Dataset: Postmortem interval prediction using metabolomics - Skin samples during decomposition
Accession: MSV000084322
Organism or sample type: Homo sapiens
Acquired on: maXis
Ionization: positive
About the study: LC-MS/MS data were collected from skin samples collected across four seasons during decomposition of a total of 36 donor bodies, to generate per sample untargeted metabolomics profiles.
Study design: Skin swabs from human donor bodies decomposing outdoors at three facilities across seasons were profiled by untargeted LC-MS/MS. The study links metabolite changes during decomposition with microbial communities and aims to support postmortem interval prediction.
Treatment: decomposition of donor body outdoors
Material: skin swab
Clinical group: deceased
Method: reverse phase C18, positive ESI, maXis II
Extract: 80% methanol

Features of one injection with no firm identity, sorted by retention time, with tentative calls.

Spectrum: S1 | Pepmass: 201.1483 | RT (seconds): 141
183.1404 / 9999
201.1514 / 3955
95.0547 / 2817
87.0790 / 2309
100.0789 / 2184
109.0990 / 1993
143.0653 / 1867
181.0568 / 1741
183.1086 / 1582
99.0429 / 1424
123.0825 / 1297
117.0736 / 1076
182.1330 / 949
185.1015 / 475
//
Tentative composition C11H21O3+. Another ion of the same compound would help confirm this.

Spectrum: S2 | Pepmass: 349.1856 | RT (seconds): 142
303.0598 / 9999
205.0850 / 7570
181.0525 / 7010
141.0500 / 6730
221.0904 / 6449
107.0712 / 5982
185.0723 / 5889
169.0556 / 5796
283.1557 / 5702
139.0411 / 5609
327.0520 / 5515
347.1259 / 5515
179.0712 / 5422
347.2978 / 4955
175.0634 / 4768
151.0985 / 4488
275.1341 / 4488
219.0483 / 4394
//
Tentative composition C14H30NaO8+. Another ion of the same compound would help confirm this.

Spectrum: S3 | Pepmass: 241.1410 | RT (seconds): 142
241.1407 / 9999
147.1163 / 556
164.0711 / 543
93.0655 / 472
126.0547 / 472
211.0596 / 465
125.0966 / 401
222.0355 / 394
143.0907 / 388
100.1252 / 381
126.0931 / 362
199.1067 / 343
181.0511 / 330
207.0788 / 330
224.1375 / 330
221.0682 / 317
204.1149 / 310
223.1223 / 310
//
Fragments with one fitting formula: 126.0931 C7H12NO+.

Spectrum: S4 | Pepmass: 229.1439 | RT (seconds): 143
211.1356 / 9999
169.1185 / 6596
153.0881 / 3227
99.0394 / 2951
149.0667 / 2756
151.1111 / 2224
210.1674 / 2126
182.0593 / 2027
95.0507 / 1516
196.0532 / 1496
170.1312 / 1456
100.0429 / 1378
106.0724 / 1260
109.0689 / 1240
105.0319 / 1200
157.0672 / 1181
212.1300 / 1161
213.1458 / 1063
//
Neutral losses: H2O to 211.1356. Ion formula C12H21O4+; adduct and structure open. This scan alone may not settle the call. Some main peaks are unassigned, so the spectrum may be mixed.

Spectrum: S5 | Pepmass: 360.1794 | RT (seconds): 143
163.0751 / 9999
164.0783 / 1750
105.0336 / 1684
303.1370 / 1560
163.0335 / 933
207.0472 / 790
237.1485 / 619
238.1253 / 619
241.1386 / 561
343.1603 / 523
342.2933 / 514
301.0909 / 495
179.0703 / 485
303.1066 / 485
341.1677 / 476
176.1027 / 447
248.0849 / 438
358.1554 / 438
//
Assigned ions: 238.1253 C16H16NO+, 237.1485 C14H21O3+, 179.0703 C10H11O3+, 163.0751 C10H11O2+, 105.0336 C7H5O+. Tentative composition C20H26NO5+.

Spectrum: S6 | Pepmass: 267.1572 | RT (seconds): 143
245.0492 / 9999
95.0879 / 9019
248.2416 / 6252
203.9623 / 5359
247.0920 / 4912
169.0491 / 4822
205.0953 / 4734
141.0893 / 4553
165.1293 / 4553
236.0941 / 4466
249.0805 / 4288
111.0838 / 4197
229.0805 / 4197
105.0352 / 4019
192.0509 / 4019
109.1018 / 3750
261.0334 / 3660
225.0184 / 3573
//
Fragments with one fitting formula: 165.1293 C11H17O+, 109.1018 C8H13+.

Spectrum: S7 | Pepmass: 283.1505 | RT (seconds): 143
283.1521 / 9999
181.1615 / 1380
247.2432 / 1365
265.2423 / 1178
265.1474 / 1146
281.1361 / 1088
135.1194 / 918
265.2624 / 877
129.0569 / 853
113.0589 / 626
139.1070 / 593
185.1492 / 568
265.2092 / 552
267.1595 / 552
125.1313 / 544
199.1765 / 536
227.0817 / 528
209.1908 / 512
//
Tentative composition C15H23O5+. This scan alone may not settle the call.

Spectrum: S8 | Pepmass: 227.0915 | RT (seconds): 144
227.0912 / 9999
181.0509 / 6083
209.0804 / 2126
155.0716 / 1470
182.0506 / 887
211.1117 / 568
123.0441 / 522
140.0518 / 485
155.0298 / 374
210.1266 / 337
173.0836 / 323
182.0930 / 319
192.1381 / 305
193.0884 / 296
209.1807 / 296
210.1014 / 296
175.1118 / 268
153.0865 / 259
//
Neutral losses: H2O to 209.0804, C2H6O to 181.0509. Main product ions: 209.0804 C11H13O4+, 181.0509 C9H9O4+, 155.0716 C8H11O3+, 123.0441 C7H7O2+. Tentative composition C11H15O5+.

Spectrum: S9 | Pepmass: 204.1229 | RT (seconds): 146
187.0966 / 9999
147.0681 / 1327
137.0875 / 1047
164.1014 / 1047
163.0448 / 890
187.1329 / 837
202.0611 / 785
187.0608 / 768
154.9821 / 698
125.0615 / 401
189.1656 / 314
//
Neutral losses: NH3 to 187.0966. Main product ions: 187.0966 C9H15O4+, 125.0615 C7H9O2+. Tentative composition C9H18NO4+.

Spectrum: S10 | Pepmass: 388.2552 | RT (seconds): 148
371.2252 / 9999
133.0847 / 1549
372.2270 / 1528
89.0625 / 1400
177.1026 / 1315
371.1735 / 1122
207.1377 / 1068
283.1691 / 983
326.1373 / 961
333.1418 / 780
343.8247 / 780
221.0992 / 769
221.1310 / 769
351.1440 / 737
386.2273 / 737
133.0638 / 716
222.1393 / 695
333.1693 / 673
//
[M+NH4]+ of C16H34O9, probably Octaethylene glycol, OCCOCCOCCOCCOCCOCCOCCOCCO. Class: Organooxygen compounds. This scan alone may not settle the call.
Candidates for C16H34O9 [M+NH4]+, with the chance of each: Octaethylene glycol, OCCOCCOCCOCCOCCOCCOCCOCCO: 0.81; not listed: 0.19

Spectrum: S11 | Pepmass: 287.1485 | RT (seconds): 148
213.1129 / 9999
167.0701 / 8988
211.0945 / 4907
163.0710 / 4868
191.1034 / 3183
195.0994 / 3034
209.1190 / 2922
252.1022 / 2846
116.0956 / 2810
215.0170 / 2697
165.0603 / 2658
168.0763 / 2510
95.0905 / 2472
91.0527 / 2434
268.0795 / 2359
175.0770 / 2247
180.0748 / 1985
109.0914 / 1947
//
Ion formula C14H23O6+; adduct and structure open. This scan alone may not settle the call. Some main peaks are unassigned, so the spectrum may be mixed.

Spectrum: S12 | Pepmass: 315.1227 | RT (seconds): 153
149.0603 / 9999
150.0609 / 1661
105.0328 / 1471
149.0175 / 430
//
[M+H]+ of C18H18O5, probably Diethylene glycol dibenzoate, O=C(OCCOCCOC(=O)c1ccccc1)c1ccccc1. This scan alone may not settle the call.
Candidates for C18H18O5 [M+H]+, with the chance of each: Diethylene glycol dibenzoate, O=C(OCCOCCOC(=O)c1ccccc1)c1ccccc1: 0.87; not listed: 0.13

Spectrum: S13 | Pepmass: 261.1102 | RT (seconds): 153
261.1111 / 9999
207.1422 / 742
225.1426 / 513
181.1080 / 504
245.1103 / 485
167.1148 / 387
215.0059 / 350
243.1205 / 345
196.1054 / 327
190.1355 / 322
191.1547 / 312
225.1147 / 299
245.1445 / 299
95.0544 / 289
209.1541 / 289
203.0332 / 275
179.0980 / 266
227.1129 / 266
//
Tentative composition C13H18NaO4+. Another ion of the same compound would help confirm this.

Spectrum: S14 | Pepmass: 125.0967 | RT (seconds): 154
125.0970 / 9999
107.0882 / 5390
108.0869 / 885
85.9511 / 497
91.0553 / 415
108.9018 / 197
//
Ion formula C8H13O+; adduct and structure open. This scan alone may not settle the call.

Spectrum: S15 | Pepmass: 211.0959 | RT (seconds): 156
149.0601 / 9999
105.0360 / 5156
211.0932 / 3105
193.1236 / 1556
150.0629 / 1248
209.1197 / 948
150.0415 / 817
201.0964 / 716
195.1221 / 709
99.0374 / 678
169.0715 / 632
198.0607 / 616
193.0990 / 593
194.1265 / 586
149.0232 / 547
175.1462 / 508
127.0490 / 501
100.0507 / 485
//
Fragment formulas: 149.0601 C9H9O2+, 149.0232 C8H5O3+. C11H15O4+; most likely C11H14O4 as [M+H]+. No structure assigned. Class: Benzene and substituted derivatives.
Candidates for C11H14O4 [M+H]+, with the chance of each: 2-(2-Hydroxyethoxy)ethyl benzoate, O=C(OCCOCCO)c1ccccc1: 0.45; 2-(methoxymethoxy)ethyl benzoate, COCOCCOC(=O)c1ccccc1: 0.16; not listed: 0.39
